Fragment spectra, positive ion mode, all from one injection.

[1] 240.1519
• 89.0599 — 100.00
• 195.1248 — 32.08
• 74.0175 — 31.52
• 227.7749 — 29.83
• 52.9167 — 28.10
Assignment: Composition C10H23O6+; not identified further. What was isolated is the M+1 isotope of that ion. The spectrum may be mixed. It comes off at 1.5 min. CE 50.

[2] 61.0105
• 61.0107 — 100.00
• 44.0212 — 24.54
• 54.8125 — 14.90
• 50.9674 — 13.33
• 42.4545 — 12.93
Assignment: Tentative composition C2H5S+. This ion alone may not settle the call. It comes off at 1.5 min. CE 50.

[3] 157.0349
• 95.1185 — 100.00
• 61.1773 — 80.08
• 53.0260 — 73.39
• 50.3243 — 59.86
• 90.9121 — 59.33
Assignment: Composition C4H13O2S2+; not identified further. A better scan would help confirm this. Some main peaks are unassigned, so the spectrum may be mixed. It comes off at 1.5 min. CE 50.

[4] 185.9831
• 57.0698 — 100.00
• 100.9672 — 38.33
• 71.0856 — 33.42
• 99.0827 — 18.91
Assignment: Reads as inorganic or metal-containing ion. A better scan would help confirm this. The spectrum may be mixed. It comes off at 1.5 min. CE 50.

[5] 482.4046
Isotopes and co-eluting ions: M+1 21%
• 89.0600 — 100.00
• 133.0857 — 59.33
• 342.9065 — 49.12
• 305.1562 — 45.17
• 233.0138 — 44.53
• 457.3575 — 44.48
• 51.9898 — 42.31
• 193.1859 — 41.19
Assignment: Tentative composition C25H56NO7+. A better scan would help confirm this. Some main peaks are unassigned, so the spectrum may be mixed. It comes off at 1.5 min. CE 50.

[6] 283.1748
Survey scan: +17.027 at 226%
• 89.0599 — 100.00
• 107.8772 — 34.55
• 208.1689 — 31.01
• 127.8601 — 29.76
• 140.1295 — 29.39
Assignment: Tentative composition C12H27O7+. It comes off at 1.5 min. CE 50.

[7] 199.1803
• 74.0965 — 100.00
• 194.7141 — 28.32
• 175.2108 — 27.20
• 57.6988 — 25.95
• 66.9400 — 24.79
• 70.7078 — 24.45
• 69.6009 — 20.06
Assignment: C11H23N2O+; most likely C11H22N2O as [M+H]+. No structure assigned. Some main peaks are unassigned, so the spectrum may be mixed. It comes off at 1.5 min. CE 50.

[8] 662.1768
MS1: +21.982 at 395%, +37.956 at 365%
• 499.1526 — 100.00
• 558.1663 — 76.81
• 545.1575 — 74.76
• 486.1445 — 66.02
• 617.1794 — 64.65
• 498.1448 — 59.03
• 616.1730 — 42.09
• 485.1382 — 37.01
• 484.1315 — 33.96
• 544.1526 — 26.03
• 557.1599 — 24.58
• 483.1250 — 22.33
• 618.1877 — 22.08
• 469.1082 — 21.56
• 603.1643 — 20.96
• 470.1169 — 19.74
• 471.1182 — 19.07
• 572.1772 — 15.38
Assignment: Losses from the precursor: CO2 to 618.1877, CH2O2 to 616.1730, C6H8O6 to 486.1445. No formula scored well. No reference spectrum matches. It comes off at 1.5 min. CE 50.

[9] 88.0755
• 88.0754 — 100.00 = C4H10NO+ (precursor)
• 70.0652 — 63.92 = C4H8N+ (loss of H2O)
• 67.6460 — 17.19
• 66.1929 — 15.05
• 49.8320 — 14.05
• 43.0178 — 13.35 = C2H3O+ (loss of C2H7N)
• 42.1181 — 13.21
Assignment: C4H10NO+; most likely C4H9NO as [M+H]+. No structure assigned. It comes off at 1.5 min. CE 50.
Structure candidates for C4H9NO [M+H]+, most likely first: 24% Dimethylacetamide, CC(=O)N(C)C | 7% 3-aminobutan-2-one, CC(=O)C(C)N | 4% pyrrolidin-3-ol, OC1CCNC1 | 3% 2-(1-Aziridinyl)ethanol, OCCN1CC1 | 62% not listed

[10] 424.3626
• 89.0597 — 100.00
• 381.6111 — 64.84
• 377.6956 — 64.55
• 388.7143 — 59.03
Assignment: Tentative composition C22H50NO6+. A better scan would help confirm this. Some main peaks are unassigned, so the spectrum may be mixed. It comes off at 1.5 min. CE 50.

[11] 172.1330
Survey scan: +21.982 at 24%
• 67.0541 — 100.00 = C5H7+
• 109.1012 — 74.02 = C8H13+ (loss of CH5NO2)
• 86.1616 — 25.34
• 146.4307 — 21.78
• 47.2384 — 21.30
• 56.2009 — 20.50
• 89.7465 — 20.03
• 88.8191 — 19.86
• 80.2606 — 19.67
• 52.1087 — 19.21
Assignment: Composition C9H18NO2+; not identified further. It comes off at 1.5 min. CE 50.

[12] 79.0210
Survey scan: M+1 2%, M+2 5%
• 79.0211 — 100.00 = C2H7OS+ (precursor)
• 63.9977 — 17.44
• 61.0106 — 9.60 = C2H5S+ (loss of H2O)
• 42.0338 — 2.99
• 62.0184 — 2.37
• 62.9899 — 0.86 = CH3OS+ (loss of CH4)
• 46.9949 — 0.68
Assignment: [M+H]+ of C2H6OS, probably Dimethyl sulfoxide, C[S+](C)[O-]. It comes off at 1.5 min. CE 50.
Structure candidates for C2H6OS [M+H]+, most likely first: 77% Dimethyl sulfoxide, C[S+](C)[O-] | 23% not listed

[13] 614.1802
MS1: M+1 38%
• 614.1806 — 100.00 = C22H32N9O8S2+ (precursor)
• 555.1674 — 66.85
• 496.1544 — 65.28 = C18H26N9O4S2+
• 495.1465 — 40.31 = C20H27N6O5S2+
• 481.1309 — 12.28 = C19H25N6O5S2+
• 480.1234 — 7.42 = C17H22N9O4S2+
• 466.1071 — 4.64 = C16H20N9O4S2+
• 494.1376 — 3.28
• 465.0992 — 2.29
• 479.1144 — 2.25
• 482.1413 — 1.47
• 467.1162 — 1.44
• 468.1239 — 1.42
• 469.1313 — 1.34
Assignment: [2M+NH4]+ of C11H14N4O4S; best candidate, uncertain: 5'-Methylthioinosine, CSCC1OC(n2cnc3c(=O)[nH]cnc32)C(O)C1O. This ion alone may not settle the call. It comes off at 1.5 min. CE 50.

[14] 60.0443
• 60.0443 — 100.00 = C2H6NO+ (precursor)
• 43.0178 — 36.69 = C2H3O+ (loss of NH3)
• 42.0338 — 1.43
Assignment: Composition C2H6NO+; not identified further. It comes off at 1.5 min. CE 50.

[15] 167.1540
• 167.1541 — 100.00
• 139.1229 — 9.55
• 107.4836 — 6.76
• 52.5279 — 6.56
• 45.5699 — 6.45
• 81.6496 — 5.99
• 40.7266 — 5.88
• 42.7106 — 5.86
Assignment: Tentative composition C10H19N2+. A better scan would help confirm this. It comes off at 1.5 min. CE 50.

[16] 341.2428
• 154.1231 — 100.00 = C9H16NO+
• 171.1500 — 29.37 = C9H19N2O+
• 235.8844 — 21.63
• 109.1014 — 19.13 = C8H13+
• 155.1984 — 17.41
Assignment: C18H33N2O4+; most likely C18H32N2O4 as [M+H]+. No structure assigned. It comes off at 1.5 min. CE 50.
Structure candidates for C18H32N2O4 [M+H]+, most likely first: 10% CC(C)C(=O)NCC1(CC(=O)NC(C(=O)O)C(C)C)CCCCC1 (in silico) | 90% not listed

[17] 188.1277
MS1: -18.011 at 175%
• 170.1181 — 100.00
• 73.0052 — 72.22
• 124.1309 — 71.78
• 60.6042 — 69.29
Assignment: C9H18NO3+; most likely C9H17NO3 as [M+H]+. No structure assigned. Some main peaks are unassigned, so the spectrum may be mixed. It comes off at 1.5 min. CE 50.

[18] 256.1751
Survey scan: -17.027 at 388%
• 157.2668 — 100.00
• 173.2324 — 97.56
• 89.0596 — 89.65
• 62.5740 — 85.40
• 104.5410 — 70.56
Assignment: Composition C10H26NO6+; not identified further. This ion alone may not settle the call. Some main peaks are unassigned, so the spectrum may be mixed. It comes off at 1.6 min. CE 50.

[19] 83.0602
• 42.0338 — 100.00 = C2H4N+ (loss of C2H3N)
• 83.0602 — 7.08 = C4H7N2+ (precursor)
• 53.7520 — 3.22
Assignment: Composition C4H7N2+; not identified further. A better scan would help confirm this. It comes off at 1.6 min. CE 50.

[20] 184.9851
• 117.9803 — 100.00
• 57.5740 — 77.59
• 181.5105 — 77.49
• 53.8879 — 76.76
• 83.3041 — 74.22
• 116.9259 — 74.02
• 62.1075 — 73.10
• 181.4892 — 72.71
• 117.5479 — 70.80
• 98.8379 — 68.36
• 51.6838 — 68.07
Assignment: Reads as inorganic or metal-containing ion. A better scan would help confirm this. It comes off at 1.6 min. CE 50.

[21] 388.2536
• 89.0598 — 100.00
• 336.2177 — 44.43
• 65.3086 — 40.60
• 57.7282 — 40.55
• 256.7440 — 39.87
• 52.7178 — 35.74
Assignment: [M+NH4]+ of C16H34O9, probably Octaethylene glycol, OCCOCCOCCOCCOCCOCCOCCOCCO. Some main peaks are unassigned, so the spectrum may be mixed. It comes off at 1.6 min. CE 50.

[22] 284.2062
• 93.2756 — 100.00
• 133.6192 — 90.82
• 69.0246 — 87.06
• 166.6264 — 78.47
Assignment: Tentative composition C12H30NO6+. A better scan would help confirm this. Some main peaks are unassigned, so the spectrum may be mixed. It comes off at 1.6 min. CE 50.

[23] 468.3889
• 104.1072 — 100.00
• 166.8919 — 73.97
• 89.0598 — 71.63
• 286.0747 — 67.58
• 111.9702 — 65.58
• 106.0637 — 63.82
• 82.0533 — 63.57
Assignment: Tentative composition C24H54NO7+. A better scan would help confirm this. Some main peaks are unassigned, so the spectrum may be mixed. It comes off at 1.6 min. CE 50.

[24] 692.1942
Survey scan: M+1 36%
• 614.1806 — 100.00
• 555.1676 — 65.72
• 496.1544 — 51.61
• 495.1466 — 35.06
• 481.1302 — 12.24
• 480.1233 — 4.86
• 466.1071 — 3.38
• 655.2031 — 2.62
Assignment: Tentative formulas, best first: C34H39NNaO9S2+, score 0.27. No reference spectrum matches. It comes off at 1.6 min. CE 50.

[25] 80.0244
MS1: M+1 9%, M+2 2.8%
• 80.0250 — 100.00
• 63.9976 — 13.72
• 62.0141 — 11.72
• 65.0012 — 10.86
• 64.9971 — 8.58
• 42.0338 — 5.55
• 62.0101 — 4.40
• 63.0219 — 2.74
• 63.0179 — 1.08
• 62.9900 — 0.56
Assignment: Composition C2H7OS+; not identified further. What was isolated is the M+1 isotope of that ion. It comes off at 1.6 min. CE 50.

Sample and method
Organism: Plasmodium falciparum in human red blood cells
Instrument: Thermo Orbitrap Exploris 240
Time: 8 h
Strain: PfD7-GFP
Material: red blood cells
Health: infected
Dose: 41 µM
Sample: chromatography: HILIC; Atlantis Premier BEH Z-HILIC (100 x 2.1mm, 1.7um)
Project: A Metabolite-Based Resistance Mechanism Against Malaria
